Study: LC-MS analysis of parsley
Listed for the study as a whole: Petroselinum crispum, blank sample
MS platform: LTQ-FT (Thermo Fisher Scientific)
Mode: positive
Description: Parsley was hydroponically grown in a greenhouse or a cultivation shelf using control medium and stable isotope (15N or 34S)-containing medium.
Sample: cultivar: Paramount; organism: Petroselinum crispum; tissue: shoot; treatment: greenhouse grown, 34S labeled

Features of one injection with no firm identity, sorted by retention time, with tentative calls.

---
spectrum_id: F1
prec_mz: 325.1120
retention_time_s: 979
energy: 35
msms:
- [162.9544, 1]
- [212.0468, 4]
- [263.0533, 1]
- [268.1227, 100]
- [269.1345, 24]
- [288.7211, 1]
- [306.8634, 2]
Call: Ion formula probably C12H21O10+. Possibly formed in the source. Some main peaks are unassigned, so the spectrum may be mixed.

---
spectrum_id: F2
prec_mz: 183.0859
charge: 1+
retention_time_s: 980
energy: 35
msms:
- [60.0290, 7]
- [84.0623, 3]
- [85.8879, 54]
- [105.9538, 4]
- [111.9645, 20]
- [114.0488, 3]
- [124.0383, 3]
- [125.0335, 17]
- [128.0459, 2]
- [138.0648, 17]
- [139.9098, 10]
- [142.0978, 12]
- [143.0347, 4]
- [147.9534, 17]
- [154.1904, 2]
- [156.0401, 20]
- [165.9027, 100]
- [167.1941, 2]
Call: Composition C6H15O6+; not identified further. This scan alone may not settle the call. Some main peaks are unassigned, so the spectrum may be mixed. The spectrum may be mixed.

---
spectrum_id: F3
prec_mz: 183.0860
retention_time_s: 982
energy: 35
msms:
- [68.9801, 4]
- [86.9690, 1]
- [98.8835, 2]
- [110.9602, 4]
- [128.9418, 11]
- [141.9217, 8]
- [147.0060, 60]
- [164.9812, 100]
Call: Ion formula probably C6H15O6+. This scan alone may not settle the call. Some main peaks are unassigned, so the spectrum may be mixed. The spectrum may be mixed.

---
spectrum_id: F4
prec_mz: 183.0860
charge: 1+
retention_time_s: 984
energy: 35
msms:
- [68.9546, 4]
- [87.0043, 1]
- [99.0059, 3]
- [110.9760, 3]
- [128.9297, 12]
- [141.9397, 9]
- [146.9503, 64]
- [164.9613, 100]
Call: Ion formula probably C6H15O6+. This scan alone may not settle the call. Some main peaks are unassigned, so the spectrum may be mixed. The spectrum may be mixed.

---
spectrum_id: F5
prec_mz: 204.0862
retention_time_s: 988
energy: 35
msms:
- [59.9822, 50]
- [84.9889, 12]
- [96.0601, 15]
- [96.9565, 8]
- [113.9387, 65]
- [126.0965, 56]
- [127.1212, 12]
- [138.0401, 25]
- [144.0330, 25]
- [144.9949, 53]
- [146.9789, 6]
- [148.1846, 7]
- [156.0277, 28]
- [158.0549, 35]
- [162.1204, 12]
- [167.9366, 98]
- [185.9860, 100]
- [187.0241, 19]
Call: Composition C8H14NO5+; not identified further. This scan alone may not settle the call. Some main peaks are unassigned, so the spectrum may be mixed.

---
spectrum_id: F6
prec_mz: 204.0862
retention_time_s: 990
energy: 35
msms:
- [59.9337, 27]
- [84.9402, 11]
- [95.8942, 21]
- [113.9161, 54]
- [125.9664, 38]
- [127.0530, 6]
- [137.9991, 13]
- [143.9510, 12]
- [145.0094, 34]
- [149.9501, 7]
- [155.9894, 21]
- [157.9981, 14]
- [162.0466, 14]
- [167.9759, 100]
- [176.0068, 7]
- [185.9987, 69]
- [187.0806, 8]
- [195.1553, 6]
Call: Composition C8H14NO5+; not identified further. This scan alone may not settle the call. Some main peaks are unassigned, so the spectrum may be mixed. The spectrum may be mixed.

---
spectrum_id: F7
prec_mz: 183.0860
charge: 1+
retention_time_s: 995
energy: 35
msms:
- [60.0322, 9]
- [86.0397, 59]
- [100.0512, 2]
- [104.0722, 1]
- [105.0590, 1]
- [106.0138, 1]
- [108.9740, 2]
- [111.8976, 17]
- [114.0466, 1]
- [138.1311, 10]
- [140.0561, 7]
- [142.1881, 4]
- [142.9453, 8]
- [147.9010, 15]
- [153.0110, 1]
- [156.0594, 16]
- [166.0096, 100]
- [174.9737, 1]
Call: Ion formula probably C6H15O6+. This scan alone may not settle the call. Some main peaks are unassigned, so the spectrum may be mixed. The spectrum may be mixed.

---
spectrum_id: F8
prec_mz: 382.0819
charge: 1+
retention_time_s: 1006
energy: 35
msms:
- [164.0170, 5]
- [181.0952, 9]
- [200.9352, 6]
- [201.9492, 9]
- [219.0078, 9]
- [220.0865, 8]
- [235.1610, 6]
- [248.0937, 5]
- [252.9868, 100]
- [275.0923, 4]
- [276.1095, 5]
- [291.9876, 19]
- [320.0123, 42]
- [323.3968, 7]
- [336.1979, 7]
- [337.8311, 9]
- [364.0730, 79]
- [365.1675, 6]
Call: Formula candidates: C17H15F3N3O2S+, score 0.49.

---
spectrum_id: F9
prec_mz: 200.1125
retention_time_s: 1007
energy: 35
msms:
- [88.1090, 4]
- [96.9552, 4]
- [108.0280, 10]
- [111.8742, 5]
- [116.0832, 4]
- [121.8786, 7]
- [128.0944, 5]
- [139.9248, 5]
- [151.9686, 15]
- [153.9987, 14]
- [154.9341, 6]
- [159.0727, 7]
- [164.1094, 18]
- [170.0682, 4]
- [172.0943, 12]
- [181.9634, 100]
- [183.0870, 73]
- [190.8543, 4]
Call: Ion formula probably C6H18NO6+. Another ion of the same compound would help confirm this. Some main peaks are unassigned, so the spectrum may be mixed.

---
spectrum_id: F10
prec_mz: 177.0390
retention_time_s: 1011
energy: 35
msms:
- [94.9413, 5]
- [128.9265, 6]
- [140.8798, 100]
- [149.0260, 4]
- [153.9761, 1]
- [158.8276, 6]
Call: Ion formula probably C6H9O6+. Some main peaks are unassigned, so the spectrum may be mixed. The spectrum may be mixed.

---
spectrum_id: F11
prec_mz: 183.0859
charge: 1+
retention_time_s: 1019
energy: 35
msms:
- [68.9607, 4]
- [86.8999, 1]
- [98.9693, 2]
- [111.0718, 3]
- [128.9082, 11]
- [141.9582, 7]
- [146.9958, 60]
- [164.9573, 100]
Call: Ion formula probably C6H15O6+. Some main peaks are unassigned, so the spectrum may be mixed. The spectrum may be mixed.

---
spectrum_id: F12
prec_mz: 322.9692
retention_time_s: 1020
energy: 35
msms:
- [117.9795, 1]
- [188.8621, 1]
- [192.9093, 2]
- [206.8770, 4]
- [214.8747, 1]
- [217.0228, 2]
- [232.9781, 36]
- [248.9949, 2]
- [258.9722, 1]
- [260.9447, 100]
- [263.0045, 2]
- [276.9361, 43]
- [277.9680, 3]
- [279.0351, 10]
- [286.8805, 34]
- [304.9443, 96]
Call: Likely inorganic or metal-containing ion.

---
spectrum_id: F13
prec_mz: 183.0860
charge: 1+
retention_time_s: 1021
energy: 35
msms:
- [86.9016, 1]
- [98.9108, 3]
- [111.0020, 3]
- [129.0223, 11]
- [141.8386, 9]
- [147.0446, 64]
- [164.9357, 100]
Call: Ion formula probably C6H15O6+. This scan alone may not settle the call. Some main peaks are unassigned, so the spectrum may be mixed. The spectrum may be mixed.

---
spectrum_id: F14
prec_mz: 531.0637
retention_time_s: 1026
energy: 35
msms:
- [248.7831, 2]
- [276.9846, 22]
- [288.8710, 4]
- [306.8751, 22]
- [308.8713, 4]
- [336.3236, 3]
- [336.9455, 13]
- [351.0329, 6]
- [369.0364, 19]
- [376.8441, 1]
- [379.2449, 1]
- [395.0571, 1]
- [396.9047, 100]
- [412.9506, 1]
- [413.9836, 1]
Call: Likely inorganic or metal-containing ion.

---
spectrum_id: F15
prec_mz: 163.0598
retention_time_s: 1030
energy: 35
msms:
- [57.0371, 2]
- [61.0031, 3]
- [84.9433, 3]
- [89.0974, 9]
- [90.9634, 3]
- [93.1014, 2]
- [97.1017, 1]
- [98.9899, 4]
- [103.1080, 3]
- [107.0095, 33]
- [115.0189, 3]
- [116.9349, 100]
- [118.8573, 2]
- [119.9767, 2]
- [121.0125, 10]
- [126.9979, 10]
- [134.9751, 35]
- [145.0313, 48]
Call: Ion formula probably C6H11O5+. Another ion of the same compound would help confirm this. Some main peaks are unassigned, so the spectrum may be mixed.

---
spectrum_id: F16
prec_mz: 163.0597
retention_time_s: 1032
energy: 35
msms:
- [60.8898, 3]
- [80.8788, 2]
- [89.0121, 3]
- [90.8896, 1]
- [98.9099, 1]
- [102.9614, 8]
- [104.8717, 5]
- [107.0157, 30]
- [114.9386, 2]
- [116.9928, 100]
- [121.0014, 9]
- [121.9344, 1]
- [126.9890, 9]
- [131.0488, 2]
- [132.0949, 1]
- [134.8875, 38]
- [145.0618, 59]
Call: Ion formula probably C6H11O5+. Another ion of the same compound would help confirm this. Some main peaks are unassigned, so the spectrum may be mixed.

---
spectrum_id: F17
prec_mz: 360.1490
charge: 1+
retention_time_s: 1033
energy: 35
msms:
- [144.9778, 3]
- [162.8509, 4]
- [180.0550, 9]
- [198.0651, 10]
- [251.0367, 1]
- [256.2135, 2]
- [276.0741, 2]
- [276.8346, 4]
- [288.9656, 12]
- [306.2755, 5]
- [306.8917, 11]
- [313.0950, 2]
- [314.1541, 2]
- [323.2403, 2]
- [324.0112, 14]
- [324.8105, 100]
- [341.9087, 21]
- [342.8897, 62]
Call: Ion formula probably C12H26NO11+. This scan alone may not settle the call. Some main peaks are unassigned, so the spectrum may be mixed.

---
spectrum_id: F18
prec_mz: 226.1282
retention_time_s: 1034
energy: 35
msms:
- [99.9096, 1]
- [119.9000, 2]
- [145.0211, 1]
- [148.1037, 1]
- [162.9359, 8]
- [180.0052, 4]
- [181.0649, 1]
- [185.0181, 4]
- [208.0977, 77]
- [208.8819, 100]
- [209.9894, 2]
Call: Ion formula probably C8H20NO6+. Another ion of the same compound would help confirm this. Some main peaks are unassigned, so the spectrum may be mixed.

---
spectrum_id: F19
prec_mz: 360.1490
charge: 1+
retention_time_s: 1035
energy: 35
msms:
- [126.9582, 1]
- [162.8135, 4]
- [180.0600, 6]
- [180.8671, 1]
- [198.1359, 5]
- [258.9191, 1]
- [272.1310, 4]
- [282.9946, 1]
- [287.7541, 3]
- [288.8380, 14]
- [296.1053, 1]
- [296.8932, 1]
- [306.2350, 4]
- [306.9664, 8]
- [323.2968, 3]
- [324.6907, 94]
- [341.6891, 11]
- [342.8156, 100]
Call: Ion formula probably C12H26NO11+. This scan alone may not settle the call. Some main peaks are unassigned, so the spectrum may be mixed.

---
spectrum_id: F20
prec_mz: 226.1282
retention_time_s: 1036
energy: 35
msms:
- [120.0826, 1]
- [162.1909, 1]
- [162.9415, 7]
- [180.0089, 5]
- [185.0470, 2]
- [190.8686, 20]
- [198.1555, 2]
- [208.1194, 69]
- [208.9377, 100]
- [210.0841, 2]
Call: Ion formula probably C8H20NO6+. Another ion of the same compound would help confirm this. Some main peaks are unassigned, so the spectrum may be mixed. The spectrum may be mixed.

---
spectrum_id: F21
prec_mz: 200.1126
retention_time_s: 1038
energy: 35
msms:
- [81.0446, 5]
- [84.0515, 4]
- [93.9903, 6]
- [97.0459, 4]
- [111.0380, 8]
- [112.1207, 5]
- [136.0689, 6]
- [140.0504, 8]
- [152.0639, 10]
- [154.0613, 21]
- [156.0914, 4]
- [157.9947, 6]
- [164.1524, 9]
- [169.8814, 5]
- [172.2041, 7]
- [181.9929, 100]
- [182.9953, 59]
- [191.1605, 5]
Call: Ion formula probably C6H18NO6+. Another ion of the same compound would help confirm this. Some main peaks are unassigned, so the spectrum may be mixed.

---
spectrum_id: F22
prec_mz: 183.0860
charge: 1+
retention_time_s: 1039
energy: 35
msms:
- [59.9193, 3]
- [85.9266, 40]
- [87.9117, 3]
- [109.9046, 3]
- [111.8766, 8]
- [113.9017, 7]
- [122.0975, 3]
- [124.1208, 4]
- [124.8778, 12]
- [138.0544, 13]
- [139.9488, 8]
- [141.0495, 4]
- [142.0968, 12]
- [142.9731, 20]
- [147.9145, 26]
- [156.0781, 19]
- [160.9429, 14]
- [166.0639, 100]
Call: Ion formula probably C6H15O6+. This scan alone may not settle the call. Some main peaks are unassigned, so the spectrum may be mixed. The spectrum may be mixed.

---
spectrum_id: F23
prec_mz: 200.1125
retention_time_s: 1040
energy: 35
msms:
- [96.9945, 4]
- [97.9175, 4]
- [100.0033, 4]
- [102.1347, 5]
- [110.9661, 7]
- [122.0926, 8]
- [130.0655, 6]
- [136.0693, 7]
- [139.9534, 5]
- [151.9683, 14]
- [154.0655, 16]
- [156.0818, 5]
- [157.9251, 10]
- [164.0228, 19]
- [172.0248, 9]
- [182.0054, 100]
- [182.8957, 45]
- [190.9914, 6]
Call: Ion formula probably C6H18NO6+. Another ion of the same compound would help confirm this. Some main peaks are unassigned, so the spectrum may be mixed.

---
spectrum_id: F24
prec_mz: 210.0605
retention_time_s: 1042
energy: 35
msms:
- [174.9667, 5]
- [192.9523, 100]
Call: Composition C6H12NO7+; not identified further. This scan alone may not settle the call. Some main peaks are unassigned, so the spectrum may be mixed.

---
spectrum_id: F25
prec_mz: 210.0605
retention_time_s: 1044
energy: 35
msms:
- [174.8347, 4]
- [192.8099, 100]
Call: Composition C6H12NO7+; not identified further. This scan alone may not settle the call. Some main peaks are unassigned, so the spectrum may be mixed.
